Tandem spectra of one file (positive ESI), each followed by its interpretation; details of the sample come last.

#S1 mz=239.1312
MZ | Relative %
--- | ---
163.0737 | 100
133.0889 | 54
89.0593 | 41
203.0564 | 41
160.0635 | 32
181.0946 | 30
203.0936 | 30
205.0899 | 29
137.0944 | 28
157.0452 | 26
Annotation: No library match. No formula scored well. By mass alone: 89.0593 C4H9O2+. Eluted at 1.3 min.

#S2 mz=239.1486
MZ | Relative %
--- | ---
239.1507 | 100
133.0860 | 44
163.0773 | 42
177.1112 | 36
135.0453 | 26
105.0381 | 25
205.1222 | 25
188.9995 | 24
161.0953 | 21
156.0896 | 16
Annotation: Tentative composition C10H23O6+. This spectrum alone may not be enough to confirm it. Eluted at 1.3 min.

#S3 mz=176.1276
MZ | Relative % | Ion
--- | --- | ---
141.0916 | 100 | C8H13O2+ loss of H2O + NH3
159.1012 | 49 | C8H15O3+ loss of NH3
142.0960 | 24 | 
143.1087 | 21 | 
97.0645 | 17 | C6H9O+ loss of C2H9NO2
159.1286 | 11 | 
159.9742 | 10 | 
139.1111 | 10 | 
115.0393 | 9 | 
160.1115 | 8 | 
Annotation: Composition C8H18NO3+; not identified further. A better scan would help confirm this. Eluted at 1.3 min.

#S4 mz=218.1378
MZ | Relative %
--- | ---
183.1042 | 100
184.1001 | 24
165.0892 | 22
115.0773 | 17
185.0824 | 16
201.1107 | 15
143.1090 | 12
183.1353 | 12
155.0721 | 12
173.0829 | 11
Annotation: Composition C10H20NO4+; not identified further. Eluted at 1.4 min.

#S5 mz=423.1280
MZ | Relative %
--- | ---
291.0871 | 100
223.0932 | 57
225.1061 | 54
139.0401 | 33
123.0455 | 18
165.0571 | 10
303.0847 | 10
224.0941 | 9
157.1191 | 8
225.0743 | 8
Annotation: Likely OCC1OC(Oc2cc(O)c3c(c2)OC(c2ccc(O)c(O)c2)C(O)C3)C(O)C1O or a close isomer (C20H22O10, [M+H]+). Eluted at 1.9 min.

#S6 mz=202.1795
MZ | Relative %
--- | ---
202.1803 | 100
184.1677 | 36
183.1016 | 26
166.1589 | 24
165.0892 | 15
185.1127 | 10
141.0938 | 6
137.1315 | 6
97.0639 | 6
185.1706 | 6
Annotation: Composition C11H24NO2+; not identified further. Eluted at 1.9 min.

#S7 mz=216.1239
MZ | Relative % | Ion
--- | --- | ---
199.0961 | 100 | C10H15O4+ loss of NH3
181.0855 | 66 | C10H13O3+ loss of H2O + NH3
198.1536 | 23 | 
197.1141 | 22 | 
216.1278 | 17 | 
183.1032 | 17 | 
155.1067 | 14 | C9H15O2+ loss of CH3NO2
163.0751 | 14 | C10H11O2+ loss of 2 H2O + NH3
179.1065 | 12 | 
155.0695 | 12 | C8H11O3+ loss of C2H7NO
Annotation: Tentative composition C10H18NO4+. Eluted at 2.2 min.

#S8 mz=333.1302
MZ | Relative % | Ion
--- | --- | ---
149.0598 | 100 | C9H9O2+
167.0714 | 48 | C9H11O3+
137.0610 | 31 | C8H9O2+
331.2122 | 16 | 
315.1230 | 6 | C16H20NaO5+ loss of H2O
275.1059 | 6 | 
303.1209 | 5 | C15H20NaO5+ loss of CH2O
168.0542 | 4 | 
281.1339 | 3 | 
150.0603 | 3 | 
Annotation: Tentative composition C16H22NaO6+. Eluted at 2.2 min.

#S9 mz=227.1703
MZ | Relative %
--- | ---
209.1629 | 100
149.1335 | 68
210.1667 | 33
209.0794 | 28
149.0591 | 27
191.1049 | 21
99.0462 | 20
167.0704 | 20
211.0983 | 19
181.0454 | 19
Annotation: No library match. No formula scored well. Eluted at 2.2 min.

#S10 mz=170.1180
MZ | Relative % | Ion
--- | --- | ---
170.1179 | 100 | C9H16NO2+ precursor
153.0917 | 34 | C9H13O2+ loss of NH3
142.1221 | 17 | C8H16NO+ loss of CO
125.0971 | 16 | C8H13O+ loss of CH3NO
111.0811 | 10 | C7H11O+ loss of C2H5NO
124.1160 | 10 | 
97.1016 | 9 | C7H13+ loss of C2H3NO2
135.0859 | 8 | 
107.0853 | 6 | C8H11+ loss of CH5NO2
123.1163 | 5 | 
Annotation: C9H16NO2+; most likely C9H15NO2 as [M+H]+. No structure assigned. Eluted at 2.6 min.

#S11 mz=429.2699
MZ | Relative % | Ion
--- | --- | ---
429.2712 | 100 | C19H41O10+ precursor
103.0745 | 45 | C5H11O2+
133.0860 | 32 | C6H13O3+
147.1021 | 26 | C7H15O3+
177.1126 | 22 | C8H17O4+
221.1396 | 13 | C10H21O5+
427.2574 | 11 | 
89.0616 | 10 | 
191.1280 | 9 | C9H19O4+
297.1879 | 8 | 
Annotation: Tentatively nonaethylene glycol monomethyl ether, COCCOCCOCCOCCOCCOCCOCCOCCOCCO (C19H40O10, [M+H]+). Eluted at 3.0 min.
Structure candidates for C19H40O10 [M+H]+, most likely first: nonaethylene glycol monomethyl ether, COCCOCCOCCOCCOCCOCCOCCOCCOCCO: 0.65 | none of these: 0.35

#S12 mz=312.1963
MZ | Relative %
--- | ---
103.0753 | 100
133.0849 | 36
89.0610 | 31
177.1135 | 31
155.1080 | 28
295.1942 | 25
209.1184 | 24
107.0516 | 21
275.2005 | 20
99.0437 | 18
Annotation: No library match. No formula scored well. By mass alone: 155.1080 C9H15O2+, 89.0610 C4H9O2+. Eluted at 3.3 min.

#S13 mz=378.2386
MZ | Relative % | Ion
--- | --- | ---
133.0860 | 100 | 
103.0755 | 95 | C5H11O2+
177.1122 | 54 | 
147.1017 | 41 | C7H15O3+
89.0597 | 37 | 
378.2377 | 12 | C20H32N3O4+ precursor
104.0796 | 10 | 
221.1375 | 9 | 
199.1242 | 9 | C13H15N2+
239.1492 | 8 | 
Annotation: Tentative composition C20H32N3O4+. Eluted at 3.5 min.

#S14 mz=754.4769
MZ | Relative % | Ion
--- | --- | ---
754.4779 | 100 | C33H72NO17+ precursor
103.0749 | 12 | C5H11O2+
147.1003 | 9 | 
133.0854 | 9 | C6H13O3+
737.4493 | 8 | C33H69O17+ loss of NH3
177.1134 | 6 | C8H17O4+
351.2159 | 5 | C20H31O5+
423.2146 | 4 | 
367.2156 | 4 | C23H29NO3+•
409.2183 | 3 | C29H29O2+
Annotation: Tentative composition C33H72NO17+. Eluted at 3.5 min.

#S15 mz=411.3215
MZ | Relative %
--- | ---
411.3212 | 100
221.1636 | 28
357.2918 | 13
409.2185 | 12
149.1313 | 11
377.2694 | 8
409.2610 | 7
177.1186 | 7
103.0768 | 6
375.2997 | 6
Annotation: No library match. No formula scored well. Neutral losses: 2 H2O to 375.2997, 3 H2O to 357.2918. Eluted at 3.6 min.

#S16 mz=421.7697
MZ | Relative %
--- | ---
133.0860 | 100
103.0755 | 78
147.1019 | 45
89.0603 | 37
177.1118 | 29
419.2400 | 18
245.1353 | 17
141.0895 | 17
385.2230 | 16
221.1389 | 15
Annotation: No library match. No formula scored well. By mass alone: 89.0603 C4H9O2+. Eluted at 3.6 min.

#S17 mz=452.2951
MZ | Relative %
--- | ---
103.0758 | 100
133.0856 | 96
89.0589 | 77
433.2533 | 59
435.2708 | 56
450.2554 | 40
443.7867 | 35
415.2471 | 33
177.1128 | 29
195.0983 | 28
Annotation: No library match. Ranked ion formulas (unconfirmed): C20H42N3O8+ 0.19. Neutral losses: NH3 to 435.2708. By mass alone: 89.0589 C4H9O2+. Eluted at 3.7 min.

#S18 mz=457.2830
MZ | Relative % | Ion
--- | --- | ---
133.0859 | 100 | C6H13O3+
103.0755 | 94 | C5H11O2+
177.1124 | 69 | C8H17O4+
89.0585 | 47 | 
147.1022 | 40 | C7H15O3+
221.1377 | 21 | 
249.1507 | 15 | 
283.1718 | 15 | 
327.2010 | 14 | 
199.1228 | 13 | 
Annotation: Tentative composition C21H45O8S+. Eluted at 3.7 min.
Structure candidates for C21H44O8S [M+H]+, most likely first: CCCCCCCCCCCCCOCCOCCOCCOCCOS(=O)(=O)O: 0.48 | none of these: 0.52

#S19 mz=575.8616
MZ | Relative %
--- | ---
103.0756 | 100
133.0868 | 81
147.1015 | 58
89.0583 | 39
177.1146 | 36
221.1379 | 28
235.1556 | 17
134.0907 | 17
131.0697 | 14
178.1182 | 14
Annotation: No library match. No formula scored well. By mass alone: 133.0868 C6H13O3+. Eluted at 3.9 min.

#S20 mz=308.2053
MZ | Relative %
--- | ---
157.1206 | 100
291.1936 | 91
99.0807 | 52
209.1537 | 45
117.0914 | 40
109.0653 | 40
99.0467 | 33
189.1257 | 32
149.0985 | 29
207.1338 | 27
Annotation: Composition C14H30NO6+; not identified further. A better scan would help confirm this. Much of the strong signal is not assigned to this ion. Eluted at 4.0 min.

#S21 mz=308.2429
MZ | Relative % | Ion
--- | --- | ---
291.2149 | 100 | C15H31O5+ loss of NH3
157.1232 | 45 | C9H17O2+
292.2182 | 18 | 
227.1648 | 15 | C13H23O3+ loss of C2H11NO2
99.0812 | 10 | C6H11O+
215.1624 | 9 | 
175.1327 | 9 | C9H19O3+
223.1324 | 7 | 
117.0905 | 5 | C6H13O2+
115.0774 | 5 | 
Annotation: C15H34NO5+; most likely C15H30O5 as [M+NH4]+. No structure assigned. Eluted at 4.3 min.
Structure candidates for C15H30O5 [M+NH4]+, most likely first: C=CCOCC(C)OCC(C)OCC(C)OCC(C)O: 0.14 | none of these: 0.86

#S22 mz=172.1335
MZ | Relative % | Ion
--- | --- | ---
155.1066 | 100 | C9H15O2+ loss of NH3
109.1022 | 32 | C8H13+ loss of CH5NO2
125.0947 | 29 | 
97.1008 | 18 | C7H13+ loss of C2H5NO2
153.0908 | 15 | 
156.1109 | 10 | 
107.0869 | 10 | 
143.1060 | 9 | C8H15O2+ loss of CH3N
99.0436 | 7 | C5H7O2+ loss of C4H11N
102.0915 | 7 | 
Annotation: C9H18NO2+; most likely C9H14O2 as [M+NH4]+. No structure assigned. Eluted at 4.4 min.

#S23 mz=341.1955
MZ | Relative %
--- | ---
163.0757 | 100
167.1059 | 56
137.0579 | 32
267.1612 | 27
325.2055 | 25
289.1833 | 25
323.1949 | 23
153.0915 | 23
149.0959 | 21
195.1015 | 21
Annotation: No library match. No formula scored well. Eluted at 4.5 min.

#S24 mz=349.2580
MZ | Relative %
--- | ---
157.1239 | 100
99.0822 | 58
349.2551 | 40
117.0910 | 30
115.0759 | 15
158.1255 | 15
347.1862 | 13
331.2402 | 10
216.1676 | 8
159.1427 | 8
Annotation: Composition C18H37O6+; not identified further. A better scan would help confirm this. Eluted at 4.7 min.

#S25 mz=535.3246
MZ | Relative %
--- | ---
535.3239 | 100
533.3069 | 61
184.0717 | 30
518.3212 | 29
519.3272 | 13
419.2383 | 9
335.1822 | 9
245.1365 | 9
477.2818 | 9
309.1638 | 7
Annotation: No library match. No formula scored well. Eluted at 4.9 min.

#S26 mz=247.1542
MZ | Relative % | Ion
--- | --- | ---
89.0228 | 100 | C3H5O3+
173.0801 | 57 | C8H13O4+ loss of C4H10O
145.0844 | 53 | 
191.0894 | 31 | 
247.1521 | 21 | C12H23O5+ precursor
135.0294 | 14 | C4H7O5+
107.0321 | 11 | 
117.0191 | 6 | C4H5O4+
107.0902 | 6 | 
155.0702 | 5 | 
Annotation: C12H23O5+; most likely C12H22O5 as [M+H]+. No structure assigned. A better scan would help confirm this. Eluted at 5.0 min.
Structure candidates for C12H22O5 [M+H]+, most likely first: butyl 2-(2-butoxy-2-oxoethoxy)acetate, CCCCOC(=O)COCC(=O)OCCCC: 0.30 | dibutyl (s)-malate, CCCCOC(=O)CC(O)C(=O)OCCCC: 0.08 | butyl 2-[2-(2-methylpropoxy)-2-oxoethoxy]acetate, CCCCOC(=O)COCC(=O)OCC(C)C: 0.04 | none of these: 0.58

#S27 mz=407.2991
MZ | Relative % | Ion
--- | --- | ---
157.1227 | 100 | C9H17O2+
99.0798 | 46 | C6H11O+
407.2993 | 17 | C21H43O7+ precursor
215.1637 | 17 | C12H23O3+
117.0907 | 15 | C6H13O2+
115.0759 | 15 | C6H11O2+
175.1328 | 14 | C9H19O3+
405.2249 | 12 | 
405.2579 | 12 | 
233.1735 | 6 | C12H25O4+
Annotation: C21H43O7+; most likely C21H42O7 as [M+H]+. No structure assigned. Likely class: Organooxygen compounds. Eluted at 5.1 min.
Structure candidates for C21H42O7 [M+H]+, most likely first: C=CCOCC(C)OCC(C)OCC(C)OCC(C)OCC(C)OCC(C)O: 0.45 | none of these: 0.55

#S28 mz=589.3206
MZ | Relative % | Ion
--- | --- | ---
401.2157 | 100 | C20H33O8+
227.1278 | 98 | C12H19O4+
571.3115 | 69 | C29H47O11+ loss of H2O
415.2317 | 58 | C21H35O8+
553.3026 | 46 | C29H45O10+ loss of 2 H2O
383.2063 | 45 | C20H31O7+
213.1121 | 44 | C11H17O4+
189.1122 | 33 | C9H17O4+
397.2220 | 25 | C21H33O7+
402.2227 | 20 | C20H34O8+•
Annotation: Tentative composition C29H49O12+. Eluted at 5.3 min.

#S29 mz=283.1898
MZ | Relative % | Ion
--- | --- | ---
195.1378 | 100 | C12H19O2+ loss of C4H8O2
283.1903 | 76 | C16H27O4+ precursor
149.1321 | 21 | C11H17+
95.0850 | 14 | C7H11+
265.1767 | 12 | 
151.1488 | 11 | C11H19+
167.1092 | 11 | 
121.1035 | 10 | 
137.0957 | 10 | C9H13O+
109.1023 | 10 | C8H13+
Annotation: Tentative composition C16H27O4+. Eluted at 5.8 min.

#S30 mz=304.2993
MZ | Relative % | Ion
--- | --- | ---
304.2993 | 100 | C21H38N+ precursor
212.2370 | 16 | C14H30N+ loss of C7H8
91.0532 | 10 | C7H7+
213.2375 | 3 | 
226.2131 | 2 | 
302.2693 | 1 | 
163.0809 | 1 | 
109.1046 | 1 | 
99.0814 | 1 | 
179.1006 | 1 | 
Annotation: Composition C21H38N+; not identified further. A better scan would help confirm this. Eluted at 6.0 min.

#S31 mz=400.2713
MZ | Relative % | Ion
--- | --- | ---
303.2883 | 100 | C18H39O3+ loss of H3NO3S
107.0701 | 78 | C4H11O3+
187.0259 | 26 | C4H11O6S+
296.2960 | 20 | 
383.2426 | 18 | 
304.2932 | 14 | 
271.0793 | 12 | 
163.0751 | 11 | C10H11O2+
320.3153 | 11 | 
215.0198 | 9 | 
Annotation: C18H42NO6S+; most likely C18H38O6S as [M+NH4]+. No structure assigned. Likely class: Organic sulfuric acids and derivatives. Eluted at 6.7 min.
Structure candidates for C18H38O6S [M+NH4]+, most likely first: 2-(2-tetradecoxyethoxy)ethyl hydrogen sulfate, CCCCCCCCCCCCCCOCCOCCOS(=O)(=O)O: 0.51 | none of these: 0.49

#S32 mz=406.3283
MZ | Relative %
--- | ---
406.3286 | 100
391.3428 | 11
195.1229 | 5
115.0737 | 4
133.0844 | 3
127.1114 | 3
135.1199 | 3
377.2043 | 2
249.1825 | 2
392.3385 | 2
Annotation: Composition C23H45NNaO3+; not identified further. This ion alone may not settle the call. Eluted at 7.4 min.

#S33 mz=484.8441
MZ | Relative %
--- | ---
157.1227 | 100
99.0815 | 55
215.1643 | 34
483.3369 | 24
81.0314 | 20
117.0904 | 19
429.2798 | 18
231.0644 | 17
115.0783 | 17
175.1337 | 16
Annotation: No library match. No formula scored well. By mass alone: 99.0815 C6H11O+. Eluted at 7.7 min.

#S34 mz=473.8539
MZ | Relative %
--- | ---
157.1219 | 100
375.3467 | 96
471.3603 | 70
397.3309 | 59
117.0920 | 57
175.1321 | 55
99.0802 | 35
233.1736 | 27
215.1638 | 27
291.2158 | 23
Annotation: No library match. No formula scored well. By mass alone: 117.0920 C6H13O2+. Eluted at 7.7 min.

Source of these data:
Species named by the depositors: Homo sapiens
MS platform: maXis
Preparation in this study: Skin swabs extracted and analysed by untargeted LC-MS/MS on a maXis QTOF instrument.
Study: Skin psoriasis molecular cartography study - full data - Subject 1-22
